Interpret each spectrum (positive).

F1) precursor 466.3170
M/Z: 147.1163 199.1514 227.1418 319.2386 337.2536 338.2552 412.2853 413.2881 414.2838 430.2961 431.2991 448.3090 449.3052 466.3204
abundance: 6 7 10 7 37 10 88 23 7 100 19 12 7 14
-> The ion is C26H44NO6+. This scan alone may not settle the call. It comes off at 264 s.

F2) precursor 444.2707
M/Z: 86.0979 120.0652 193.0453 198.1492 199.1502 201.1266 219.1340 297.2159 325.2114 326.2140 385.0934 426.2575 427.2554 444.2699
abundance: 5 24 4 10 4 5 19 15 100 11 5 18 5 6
label: - [C4H10NO3+] - - - [C14H17O+] - [C16H29N2O3+ (C5H9NO4 lost)] [C17H29N2O4+ (C4H9NO3 lost)] - - [C21H36N3O6+ (H2O lost)] - [C21H38N3O7+ (precursor)]
-> Tentative composition C21H38N3O7+. (p = 0.58). It comes off at 265 s.

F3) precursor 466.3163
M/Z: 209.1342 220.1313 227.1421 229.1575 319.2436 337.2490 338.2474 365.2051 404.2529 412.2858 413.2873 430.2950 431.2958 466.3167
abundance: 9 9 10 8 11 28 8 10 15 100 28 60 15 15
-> The ion is C26H44NO6+. This scan alone may not settle the call. It comes off at 265 s.

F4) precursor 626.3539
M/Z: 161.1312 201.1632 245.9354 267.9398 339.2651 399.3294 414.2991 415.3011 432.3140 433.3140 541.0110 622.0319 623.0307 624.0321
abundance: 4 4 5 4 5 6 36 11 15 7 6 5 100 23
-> C32H52NO11+; most likely C32H51NO11 as [M+H]+. No structure assigned. Much of the strong signal is not assigned to this ion. It comes off at 265 s.

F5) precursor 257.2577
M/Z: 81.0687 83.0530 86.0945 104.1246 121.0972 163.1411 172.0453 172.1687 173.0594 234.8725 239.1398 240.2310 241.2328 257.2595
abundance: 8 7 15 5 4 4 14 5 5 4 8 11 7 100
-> Mass differences fit NH3 to 240.2310. Fragments with one fitting formula: 172.1687 C10H22NO+. It comes off at 265 s.

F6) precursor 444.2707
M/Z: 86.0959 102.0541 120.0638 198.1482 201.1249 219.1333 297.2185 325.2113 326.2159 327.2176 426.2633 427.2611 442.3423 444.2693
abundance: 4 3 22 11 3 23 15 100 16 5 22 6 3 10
label: [C5H12N+] - [C4H10NO3+] [C11H20NO2+] - [C9H19N2O4+] [C19H27N3+•] [C17H29N2O4+ (C4H9NO3 lost)] - - - - - -
-> Tentative composition C21H38N3O7+. (p = 0.58). It comes off at 266 s.

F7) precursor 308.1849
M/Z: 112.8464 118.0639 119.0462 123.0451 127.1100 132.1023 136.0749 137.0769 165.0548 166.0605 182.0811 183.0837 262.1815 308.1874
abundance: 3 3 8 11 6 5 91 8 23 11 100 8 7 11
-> Tentative composition C17H26NO4+. Another ion of the same compound would help confirm this. It comes off at 266 s.

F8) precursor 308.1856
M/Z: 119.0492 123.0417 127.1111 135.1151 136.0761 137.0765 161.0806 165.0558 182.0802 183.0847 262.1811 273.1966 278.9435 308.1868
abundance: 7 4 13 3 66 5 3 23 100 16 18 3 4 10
label: [C8H7O+ (C9H19NO3 lost)] - [C8H15O+ (C9H11NO3 lost)] - - - - [C12H7N+•] [C9H12NO3+ (C8H14O lost)] - - - - [C17H26NO4+ (precursor)]
-> Tentative composition C17H26NO4+. Another ion of the same compound would help confirm this. (p = 0.80). It comes off at 267 s.

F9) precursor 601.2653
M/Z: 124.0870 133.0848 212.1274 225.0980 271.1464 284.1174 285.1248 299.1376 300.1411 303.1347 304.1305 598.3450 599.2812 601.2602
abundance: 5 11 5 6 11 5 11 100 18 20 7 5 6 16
label: [C6H10N3+] - [C11H18NO3+] - [C21H19+] [C19H14N3+] [C21H17O+] [C17H19N2O3+] - - [C20H18NO2+] - - [C33H37N4O7+ (precursor)]
-> Tentative composition C33H37N4O7+. (p = 0.56). It comes off at 268 s.

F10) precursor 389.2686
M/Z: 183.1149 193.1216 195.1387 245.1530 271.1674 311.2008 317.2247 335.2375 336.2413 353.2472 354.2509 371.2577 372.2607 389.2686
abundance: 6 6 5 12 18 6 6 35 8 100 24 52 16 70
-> The ion is C24H37O4+. This scan alone may not settle the call. It comes off at 270 s.

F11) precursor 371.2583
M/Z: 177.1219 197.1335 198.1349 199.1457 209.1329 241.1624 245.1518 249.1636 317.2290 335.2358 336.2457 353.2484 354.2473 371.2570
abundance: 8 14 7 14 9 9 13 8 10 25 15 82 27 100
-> The ion is C24H35O3+. It comes off at 270 s.

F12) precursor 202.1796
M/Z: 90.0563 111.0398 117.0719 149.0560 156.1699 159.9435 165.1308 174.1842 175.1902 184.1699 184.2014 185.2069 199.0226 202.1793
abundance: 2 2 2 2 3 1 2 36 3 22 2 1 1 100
label: - - - - - - - [C10H24NO+ (CO lost)] - - - - - [C11H24NO2+ (precursor)]
-> C11H24NO2+; most likely C11H23NO2 as [M+H]+. No structure assigned. This scan alone may not settle the call. (p = 0.79). It comes off at 270 s.

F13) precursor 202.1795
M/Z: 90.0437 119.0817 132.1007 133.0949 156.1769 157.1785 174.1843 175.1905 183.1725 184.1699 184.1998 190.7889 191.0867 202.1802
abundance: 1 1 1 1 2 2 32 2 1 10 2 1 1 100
label: - - - - - - [C10H24NO+ (CO lost)] - - - - - - [C11H24NO2+ (precursor)]
-> C11H24NO2+; most likely C11H23NO2 as [M+H]+. No structure assigned. This scan alone may not settle the call. (p = 0.82). It comes off at 271 s.

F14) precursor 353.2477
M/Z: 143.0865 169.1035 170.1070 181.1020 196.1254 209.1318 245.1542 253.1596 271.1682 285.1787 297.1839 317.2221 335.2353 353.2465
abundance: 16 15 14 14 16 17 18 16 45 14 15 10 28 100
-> Tentative composition C24H33O2+. This scan alone may not settle the call. It comes off at 271 s.

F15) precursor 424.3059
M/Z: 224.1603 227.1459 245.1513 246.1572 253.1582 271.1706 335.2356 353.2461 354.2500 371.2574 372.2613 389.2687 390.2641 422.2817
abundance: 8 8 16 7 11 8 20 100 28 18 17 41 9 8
label: - - - - - - [C24H31O+ (H11NO4 lost)] [C24H33O2+ (H9NO3 lost)] - [C24H35O3+ (2 H2O + NH3 lost)] - - - -
-> Tentatively 7-Ketodeoxycholic acid, CC(CCC(=O)O)C1CCC2C3C(=O)CC4CC(O)CCC4(C)C3CC(O)C12C or a related isomer (C24H38O5, [M+NH4]+). Class: Steroids and steroid derivatives. (p = 0.58). It comes off at 271 s.
Ranked candidates for C24H38O5 [M+NH4]+: 7-Ketodeoxycholic acid, CC(CCC(=O)O)C1CCC2C3C(=O)CC4CC(O)CCC4(C)C3CC(O)C12C 38%; 3-alpha-7-beta-12-keto, CC(CCC(=O)O)C1CCC2C3C(O)CC4CC(O)CCC4(C)C3CC(=O)C12C 16%; 3beta,7alpha,12alpha-Trihydroxychol-5-en-24-oic Acid, CC(CCC(=O)O)C1CCC2C3C(O)C=C4CC(O)CCC4(C)C3CC(O)C12C 10%; 3-Dehydrocholic acid, CC(CCC(=O)O)C1CCC2C3C(O)CC4CC(=O)CCC4(C)C3CC(O)C12C 3%; other 33%

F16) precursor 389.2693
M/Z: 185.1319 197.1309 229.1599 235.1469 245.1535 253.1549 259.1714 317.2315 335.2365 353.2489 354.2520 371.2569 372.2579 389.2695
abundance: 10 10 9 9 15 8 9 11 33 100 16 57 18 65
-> Mass differences fit H2O to 371.2569, 3 H2O to 335.2365. It comes off at 272 s.

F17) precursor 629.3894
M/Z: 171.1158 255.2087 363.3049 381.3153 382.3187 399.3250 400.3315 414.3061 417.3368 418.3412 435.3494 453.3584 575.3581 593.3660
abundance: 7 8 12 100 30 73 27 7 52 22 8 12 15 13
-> Tentative composition C33H57O11+. Another ion of the same compound would help confirm this. It comes off at 272 s.

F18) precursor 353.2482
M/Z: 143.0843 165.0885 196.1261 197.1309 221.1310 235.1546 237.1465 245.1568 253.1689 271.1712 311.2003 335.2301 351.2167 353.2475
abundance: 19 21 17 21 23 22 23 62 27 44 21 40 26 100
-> Mass differences fit C3H6 to 311.2003. Fragments with one fitting formula: 143.0843 C11H11+. It comes off at 272 s.

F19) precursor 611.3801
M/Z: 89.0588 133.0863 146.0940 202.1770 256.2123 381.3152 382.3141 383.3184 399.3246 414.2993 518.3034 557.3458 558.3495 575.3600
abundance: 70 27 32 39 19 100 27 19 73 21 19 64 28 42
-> Mass differences fit 3 H2O to 557.3458. Fragments with one fitting formula: 89.0588 C4H9O2+. It comes off at 272 s.

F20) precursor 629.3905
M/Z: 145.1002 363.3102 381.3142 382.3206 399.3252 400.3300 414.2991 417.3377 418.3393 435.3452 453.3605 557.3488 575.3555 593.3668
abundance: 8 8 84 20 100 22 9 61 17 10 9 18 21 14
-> C33H57O11+; most likely C33H56O11 as [M+H]+. No structure assigned. It comes off at 272 s.

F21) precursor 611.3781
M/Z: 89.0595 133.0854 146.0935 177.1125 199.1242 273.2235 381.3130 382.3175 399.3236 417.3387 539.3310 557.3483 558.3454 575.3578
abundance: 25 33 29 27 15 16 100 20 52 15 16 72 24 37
label: [C4H9O2+] [C6H13O3+] - - - - [C27H41O+] - [C27H43O2+] - [C33H47O6+ (H8O4 lost)] - - -
-> The ion is C33H55O10+. Class: Steroids and steroid derivatives. This scan alone may not settle the call. (p = 0.95). It comes off at 273 s.

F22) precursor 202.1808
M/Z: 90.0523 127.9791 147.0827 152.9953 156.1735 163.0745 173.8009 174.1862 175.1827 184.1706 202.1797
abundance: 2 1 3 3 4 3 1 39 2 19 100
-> The ion is C11H24NO2+. This scan alone may not settle the call. It comes off at 273 s.

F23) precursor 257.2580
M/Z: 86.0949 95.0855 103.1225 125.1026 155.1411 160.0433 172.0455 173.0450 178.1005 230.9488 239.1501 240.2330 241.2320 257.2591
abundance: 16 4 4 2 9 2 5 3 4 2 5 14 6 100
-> Fragments with one fitting formula: 103.1225 C5H15N2+. It comes off at 273 s.

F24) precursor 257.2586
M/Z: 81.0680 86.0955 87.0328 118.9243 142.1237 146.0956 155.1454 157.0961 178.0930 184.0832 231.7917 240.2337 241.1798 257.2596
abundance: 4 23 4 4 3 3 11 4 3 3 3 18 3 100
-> Fragments with one fitting formula: 86.0955 C5H12N+. It comes off at 273 s.

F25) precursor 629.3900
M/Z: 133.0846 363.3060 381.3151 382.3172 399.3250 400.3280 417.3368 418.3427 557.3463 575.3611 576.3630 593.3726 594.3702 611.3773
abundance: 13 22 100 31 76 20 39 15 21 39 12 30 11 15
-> C33H57O11+; most likely C33H56O11 as [M+H]+. No structure assigned. It comes off at 274 s.

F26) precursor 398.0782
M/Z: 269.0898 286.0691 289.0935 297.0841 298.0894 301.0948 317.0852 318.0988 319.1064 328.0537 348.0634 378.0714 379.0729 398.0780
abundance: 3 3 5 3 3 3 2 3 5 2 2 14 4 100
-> The ion is C17H15F3N3O3S+. It comes off at 276 s.

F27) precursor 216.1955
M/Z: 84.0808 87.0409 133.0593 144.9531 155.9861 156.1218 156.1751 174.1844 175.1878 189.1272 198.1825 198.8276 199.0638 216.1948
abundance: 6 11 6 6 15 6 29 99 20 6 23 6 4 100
label: [C5H10N+ (C7H16O2 lost)] - - - - - - [C10H24NO+ (C2H2O lost)] - - - - - [C12H26NO2+ (precursor)]
-> C12H26NO2+; most likely C12H25NO2 as [M+H]+. No structure assigned. This scan alone may not settle the call. (p = 0.92). It comes off at 278 s.
Ranked candidates for C12H25NO2 [M+H]+: CC(=O)NCCCCCCCCCCO (in silico) 13%; CCCCCCCCN(CCO)C(C)=O (in silico) 4%; other 83%

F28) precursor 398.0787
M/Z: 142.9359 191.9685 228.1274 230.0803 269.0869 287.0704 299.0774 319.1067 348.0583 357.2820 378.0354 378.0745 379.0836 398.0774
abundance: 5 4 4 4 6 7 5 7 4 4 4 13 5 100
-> The ion is C17H15F3N3O3S+. This scan alone may not settle the call. It comes off at 278 s.

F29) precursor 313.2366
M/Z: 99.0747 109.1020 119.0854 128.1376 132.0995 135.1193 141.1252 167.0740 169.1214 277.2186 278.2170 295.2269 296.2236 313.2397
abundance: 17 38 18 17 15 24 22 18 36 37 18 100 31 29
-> Tentative composition C18H33O4+. It comes off at 279 s.

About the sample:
Organism or sample type: Homo sapiens
MS platform: maXis
Study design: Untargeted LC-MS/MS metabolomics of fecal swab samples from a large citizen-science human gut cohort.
Material: feces
Extract: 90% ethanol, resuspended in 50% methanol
Clinical group: unhealthy (not otherwise specified)
Dataset: AmericanGut3K dataset
